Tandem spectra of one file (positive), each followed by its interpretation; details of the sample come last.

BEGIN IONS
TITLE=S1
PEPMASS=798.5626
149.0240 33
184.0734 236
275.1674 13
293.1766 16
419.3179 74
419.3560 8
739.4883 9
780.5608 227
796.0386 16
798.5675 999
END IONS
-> Tentatively the lipid PC 36:4;O (C44H80NO9P, [M+H]+). A better scan would help confirm this. tR 4.6 min.
Peak assignments: 149.0240: C8H5O3+; 184.0734: C5H15NO4P+; 293.1766: C17H25O4+; 419.3179: C26H43O4+; 798.5675: C44H81NO9P+ precursor

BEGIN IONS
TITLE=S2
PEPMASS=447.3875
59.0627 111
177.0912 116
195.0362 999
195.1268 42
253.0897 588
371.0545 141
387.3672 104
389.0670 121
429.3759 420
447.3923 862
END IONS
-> Neutral losses: H2O to 429.3759, C2H4O2 to 387.3672. tR 4.6 min.

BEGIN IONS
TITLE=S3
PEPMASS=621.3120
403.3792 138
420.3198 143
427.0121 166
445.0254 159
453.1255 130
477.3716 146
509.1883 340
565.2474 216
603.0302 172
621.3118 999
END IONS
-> The ion is C33H51O7P2+. A better scan would help confirm this. tR 4.7 min.

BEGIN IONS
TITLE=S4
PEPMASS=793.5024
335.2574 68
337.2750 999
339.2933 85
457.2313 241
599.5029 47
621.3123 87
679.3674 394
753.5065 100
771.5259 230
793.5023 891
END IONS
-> Tentative composition C42H75NaO10P+. tR 4.8 min.
Peak assignments: 337.2750: C21H37O3+; 793.5023: C42H75NaO10P+ precursor

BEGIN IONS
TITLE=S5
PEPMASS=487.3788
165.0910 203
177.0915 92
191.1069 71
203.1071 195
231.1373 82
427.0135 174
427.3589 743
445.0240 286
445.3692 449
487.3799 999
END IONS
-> Tentative composition C31H51O4+. Class: Prenol lipids. tR 4.8 min.
Peak assignments: 165.0910: C10H13O2+; 177.0915: C11H13O2+; 191.1069: C12H15O2+; 203.1071: C13H15O2+; 427.3589: C29H47O2+; 445.3692: C29H49O3+; 487.3799: C31H51O4+ precursor

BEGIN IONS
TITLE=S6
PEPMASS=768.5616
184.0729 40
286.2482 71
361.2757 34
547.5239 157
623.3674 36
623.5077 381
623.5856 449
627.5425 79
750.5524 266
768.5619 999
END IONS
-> Neutral losses: H2O to 750.5524, C2H8NO4P to 627.5425. tR 4.9 min.

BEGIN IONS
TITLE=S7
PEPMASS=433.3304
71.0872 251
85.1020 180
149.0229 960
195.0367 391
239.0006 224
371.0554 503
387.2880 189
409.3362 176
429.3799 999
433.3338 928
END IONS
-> C27H45O4+; most likely C27H44O4 as [M+H]+. No structure assigned. Much of the strong signal is not assigned to this ion. tR 5.0 min.

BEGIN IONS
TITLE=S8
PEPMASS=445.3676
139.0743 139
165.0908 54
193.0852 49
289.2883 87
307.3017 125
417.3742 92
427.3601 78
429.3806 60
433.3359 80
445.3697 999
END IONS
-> The ion is C29H49O3+. A better scan would help confirm this. tR 5.0 min.
Peak assignments: 165.0908: C10H13O2+; 289.2883: C21H37+; 307.3017: C21H39O+; 417.3742: C28H49O2+; 427.3601: C29H47O2+; 445.3697: C29H49O3+ precursor

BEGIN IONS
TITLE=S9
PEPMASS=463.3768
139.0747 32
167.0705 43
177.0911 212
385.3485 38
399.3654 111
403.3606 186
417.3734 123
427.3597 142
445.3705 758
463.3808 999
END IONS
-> C29H51O4+; most likely C29H50O4 as [M+H]+. No structure assigned. tR 5.0 min.
Peak assignments: 167.0705: C9H11O3+; 177.0911: C11H13O2+; 385.3485: C27H45O+; 399.3654: C28H47O+; 417.3734: C28H49O2+; 427.3597: C29H47O2+; 445.3705: C29H49O3+; 463.3808: C29H51O4+ precursor
Possible structures for C29H50O4 [M+H]+ (probability): CC1=C(C)C(=O)C2(CCC(C)(O)CCCC(C)CCCC(C)CCCC(C)C)OC2(C)C1=O (0.12); Alpha-Tocospiro A, CC(=O)C1(O)C(C)=C(C)C(=O)C12CCC(C)(CCCC(C)CCCC(C)CCCC(C)C)O2 (0.11); CC1=C(CCC(C)(O)CCCC(C)CCCC(C)CCCC(C)C)C(=O)C2(C)OC2(C)C1=O (0.11); CC(=O)C12OC(C)(CCCC(C)CCCC(C)CCCC(C)C)CCC1(O)C(=O)C(C)=C2C (0.05); CC1=C2CCC(C)(CCCC(C)CCCC(C)CCCC(C)C)OC23OC3(C)C(C)(O)C1=O (0.03); not listed (0.58)

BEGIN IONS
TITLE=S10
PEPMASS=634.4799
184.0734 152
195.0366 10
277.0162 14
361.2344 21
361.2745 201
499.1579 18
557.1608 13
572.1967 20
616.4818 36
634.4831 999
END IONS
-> Likely the lipid LPC 26:1 (C34H68NO7P, [M+H]+). tR 5.2 min.
Peak assignments: 184.0734: C5H15NO4P+; 634.4831: C34H69NO7P+ precursor

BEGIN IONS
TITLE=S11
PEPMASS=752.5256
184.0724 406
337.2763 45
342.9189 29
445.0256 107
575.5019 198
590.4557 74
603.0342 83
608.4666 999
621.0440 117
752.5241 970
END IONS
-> Tentative composition C42H75NO8P+. A better scan would help confirm this. tR 5.2 min.
Peak assignments: 337.2763: C21H37O3+; 752.5241: C42H75NO8P+ precursor

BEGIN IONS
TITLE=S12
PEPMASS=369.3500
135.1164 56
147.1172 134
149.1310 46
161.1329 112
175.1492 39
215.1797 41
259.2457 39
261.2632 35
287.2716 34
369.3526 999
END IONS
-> Tentatively Cholesterol, CC(C)CCCC(C)C1CCC2C3CC=C4CC(O)CCC4(C)C3CCC12C or a related isomer (C27H46O, [M+H-H2O]+). Class: Steroids and steroid derivatives. tR 5.2 min.
Peak assignments: 135.1164: C10H15+; 147.1172: C11H15+; 161.1329: C12H17+; 175.1492: C13H19+; 215.1797: C16H23+; 369.3526: C27H45+ precursor
Possible structures for C27H46O [M+H-H2O]+ (probability): Cholesterol, CC(C)CCCC(C)C1CCC2C3CC=C4CC(O)CCC4(C)C3CCC12C (0.30); not listed (0.70)

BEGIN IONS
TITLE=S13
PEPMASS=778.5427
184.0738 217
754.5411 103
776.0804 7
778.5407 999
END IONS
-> C44H77NO8P+; most likely C44H76NO8P as [M+H]+. No structure assigned. A better scan would help confirm this. tR 5.3 min.
Peak assignments: 184.0738: C5H15NO4P+; 778.5407: C44H77NO8P+ precursor

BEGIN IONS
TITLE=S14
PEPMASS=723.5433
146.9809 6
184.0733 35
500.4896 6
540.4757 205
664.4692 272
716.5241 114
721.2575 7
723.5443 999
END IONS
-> C39H77N2NaO6P+; most likely C39H77N2O6P as [M+Na]+. No structure assigned. Class: Sphingolipids. tR 5.3 min.
Peak assignments: 540.4757: C34H63NNaO2+; 664.4692: C36H68NNaO6P+; 723.5443: C39H77N2NaO6P+ precursor

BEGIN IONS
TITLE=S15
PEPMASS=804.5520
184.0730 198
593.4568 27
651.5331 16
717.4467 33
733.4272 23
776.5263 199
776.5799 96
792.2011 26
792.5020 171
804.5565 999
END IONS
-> Tentative composition C44H80NNaO8P+. Another ion of the same compound would help confirm this. tR 5.3 min.
Peak assignments: 717.4467: C39H67NaO8P+; 776.5263: C42H76NNaO8P+; 804.5565: C44H80NNaO8P+ precursor

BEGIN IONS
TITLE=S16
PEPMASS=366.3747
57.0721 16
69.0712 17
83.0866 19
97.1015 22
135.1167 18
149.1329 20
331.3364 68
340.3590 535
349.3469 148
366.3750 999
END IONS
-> Tentatively the lipid FA 24:1 amide (C24H47NO, [M+H]+). tR 5.4 min.
Peak assignments: 97.1015: C7H13+; 331.3364: C24H43+; 340.3590: C22H46NO+; 349.3469: C24H45O+; 366.3750: C24H48NO+ precursor

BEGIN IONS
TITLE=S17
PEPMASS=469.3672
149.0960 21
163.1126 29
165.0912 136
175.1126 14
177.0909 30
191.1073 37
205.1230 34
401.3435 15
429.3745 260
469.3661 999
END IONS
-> C29H50NaO3+; most likely C29H50O3 as [M+Na]+. No structure assigned. tR 5.4 min.
Peak assignments: 149.0960: C10H13O+; 163.1126: C11H15O+; 165.0912: C10H13O2+; 175.1126: C12H15O+; 177.0909: C11H13O2+; 191.1073: C12H15O2+; 205.1230: C13H17O2+; 401.3435: C27H45O2+; 429.3745: C29H49O2+; 469.3661: C29H50NaO3+ precursor
Possible structures for C29H50O3 [M+Na]+ (probability): Cc1c(O)c(C)c2c(c1CO)OC(C)(CCCC(C)CCCC(C)CCCC(C)C)CC2 (0.15); 13-hydroxy-alpha-tocopherol, Cc1c(C)c2c(c(C)c1O)CCC(C)(CCCC(C)CCCC(C)CCCC(C)CO)O2 (0.10); Tocopherylquinone, CC1=C(C)C(=O)C(CCC(C)(O)CCCC(C)CCCC(C)CCCC(C)C)=C(C)C1=O (0.09); Cc1c(C)c2c(c(C)c1O)CCC(C)(CCCC(C)CCCC(C)CCCC(C)(C)O)O2 (0.07); not listed (0.59)

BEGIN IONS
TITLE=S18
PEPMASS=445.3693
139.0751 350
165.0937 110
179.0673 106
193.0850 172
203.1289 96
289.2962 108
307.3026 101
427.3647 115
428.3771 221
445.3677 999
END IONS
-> Tentative composition C29H49O3+. tR 5.5 min.

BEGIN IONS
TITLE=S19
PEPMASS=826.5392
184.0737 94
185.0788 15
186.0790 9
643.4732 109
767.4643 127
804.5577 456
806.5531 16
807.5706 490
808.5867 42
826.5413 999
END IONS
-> The ion is C46H78NNaO8P+. A better scan would help confirm this. tR 5.5 min.

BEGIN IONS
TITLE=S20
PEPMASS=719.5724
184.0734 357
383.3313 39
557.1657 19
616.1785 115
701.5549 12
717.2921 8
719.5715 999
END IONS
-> C39H80N2O7P+; most likely C39H79N2O7P as [M+H]+. No structure assigned. tR 5.6 min.
Peak assignments: 184.0734: C5H15NO4P+; 383.3313: C27H43O+; 719.5715: C39H80N2O7P+ precursor

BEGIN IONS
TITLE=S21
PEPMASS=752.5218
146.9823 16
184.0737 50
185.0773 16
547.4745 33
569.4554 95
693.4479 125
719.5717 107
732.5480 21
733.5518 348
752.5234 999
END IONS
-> Tentative composition C42H75NO8P+. A better scan would help confirm this. tR 5.6 min.

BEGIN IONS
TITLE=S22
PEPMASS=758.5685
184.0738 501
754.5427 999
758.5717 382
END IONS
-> Tentative composition C42H81NO8P+. Much of the strong signal is not assigned to this ion. tR 5.6 min.

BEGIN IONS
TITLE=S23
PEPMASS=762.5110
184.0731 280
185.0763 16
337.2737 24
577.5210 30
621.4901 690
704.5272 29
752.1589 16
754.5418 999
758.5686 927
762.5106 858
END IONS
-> Tentative composition C43H73NO8P+. A better scan would help confirm this. tR 5.6 min.

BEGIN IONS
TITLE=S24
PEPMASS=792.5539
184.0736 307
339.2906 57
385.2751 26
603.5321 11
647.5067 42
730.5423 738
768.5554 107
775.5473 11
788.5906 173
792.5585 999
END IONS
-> Tentative composition C45H79NO8P+. tR 5.6 min.

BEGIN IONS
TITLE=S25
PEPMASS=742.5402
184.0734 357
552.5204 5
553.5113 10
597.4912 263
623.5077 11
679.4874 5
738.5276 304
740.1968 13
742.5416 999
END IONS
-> Tentative composition C41H77NO8P+. tR 5.6 min.
Peak assignments: 184.0734: C5H15NO4P+; 597.4912: C39H65O4+; 742.5416: C41H77NO8P+ precursor

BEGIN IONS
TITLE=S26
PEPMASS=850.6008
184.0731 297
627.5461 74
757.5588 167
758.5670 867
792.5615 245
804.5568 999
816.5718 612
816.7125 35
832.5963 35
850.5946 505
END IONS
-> Tentatively the lipid PC 40:6;O (C48H84NO9P, [M+H]+). A better scan would help confirm this. tR 5.7 min.
Peak assignments: 184.0731: C5H15NO4P+; 757.5588: C46H78O6P+; 758.5670: C46H79O6P+•; 804.5568: C46H79NO8P+; 816.5718: C48H81O8P+•; 850.5946: C48H85NO9P+ precursor

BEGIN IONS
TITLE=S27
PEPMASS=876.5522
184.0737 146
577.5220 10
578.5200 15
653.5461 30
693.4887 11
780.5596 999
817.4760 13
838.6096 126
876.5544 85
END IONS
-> Tentative composition C50H80NNaO8P+. tR 5.7 min.

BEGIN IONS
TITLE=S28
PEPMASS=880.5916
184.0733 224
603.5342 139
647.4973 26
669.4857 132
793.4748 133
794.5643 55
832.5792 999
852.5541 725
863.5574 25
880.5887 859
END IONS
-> The ion is C45H87NO13P+. A better scan would help confirm this. tR 5.8 min.

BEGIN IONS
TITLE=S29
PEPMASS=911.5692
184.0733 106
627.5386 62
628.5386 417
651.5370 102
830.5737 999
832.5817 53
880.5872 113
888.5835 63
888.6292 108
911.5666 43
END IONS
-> Tentative composition C49H84O13P+. A better scan would help confirm this. tR 5.8 min.

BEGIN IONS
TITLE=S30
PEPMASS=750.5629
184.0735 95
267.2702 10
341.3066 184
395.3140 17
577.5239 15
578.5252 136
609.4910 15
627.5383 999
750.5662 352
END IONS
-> Tentative composition C40H81NO9P+. A better scan would help confirm this. tR 5.8 min.
Peak assignments: 184.0735: C5H15NO4P+; 341.3066: C21H41O3+; 750.5662: C40H81NO9P+ precursor

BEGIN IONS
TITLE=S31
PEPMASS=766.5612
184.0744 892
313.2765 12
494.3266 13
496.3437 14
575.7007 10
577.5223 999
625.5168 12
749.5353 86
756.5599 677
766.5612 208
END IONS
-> Tentative composition C40H81NO10P+. tR 5.8 min.
Peak assignments: 184.0744: C5H15NO4P+; 577.5223: C37H69O4+; 749.5353: C40H78O10P+; 766.5612: C40H81NO10P+ precursor

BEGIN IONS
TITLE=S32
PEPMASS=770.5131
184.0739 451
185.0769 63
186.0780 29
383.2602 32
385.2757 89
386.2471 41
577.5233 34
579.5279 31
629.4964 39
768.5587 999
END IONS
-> Tentative composition C45H73NO7P+. tR 5.8 min.

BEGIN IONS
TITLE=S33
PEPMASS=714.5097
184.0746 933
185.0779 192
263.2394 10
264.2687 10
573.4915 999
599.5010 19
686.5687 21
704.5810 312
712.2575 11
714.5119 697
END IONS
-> Tentative composition C39H73NO8P+. tR 5.9 min.
Peak assignments: 184.0746: C5H15NO4P+; 573.4915: C37H65O4+; 714.5119: C39H73NO8P+ precursor

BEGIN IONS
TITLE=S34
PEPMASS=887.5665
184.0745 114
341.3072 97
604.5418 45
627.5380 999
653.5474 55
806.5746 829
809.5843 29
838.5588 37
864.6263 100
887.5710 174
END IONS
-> C47H84O13P+; most likely C47H83O13P as [M+H]+. No structure assigned. Class: Glycerophospholipids. A better scan would help confirm this. tR 5.9 min.
Peak assignments: 184.0745: C9H12O4+•; 341.3072: C21H41O3+; 627.5380: C41H71O4+; 887.5710: C47H84O13P+ precursor

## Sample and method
Species: Rattus norvegicus
Preparation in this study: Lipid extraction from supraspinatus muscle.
Setting: right shoulder
Health: rotator cuff tear
Time: 10 days after surgery
Material: supraspinatus muscle
Data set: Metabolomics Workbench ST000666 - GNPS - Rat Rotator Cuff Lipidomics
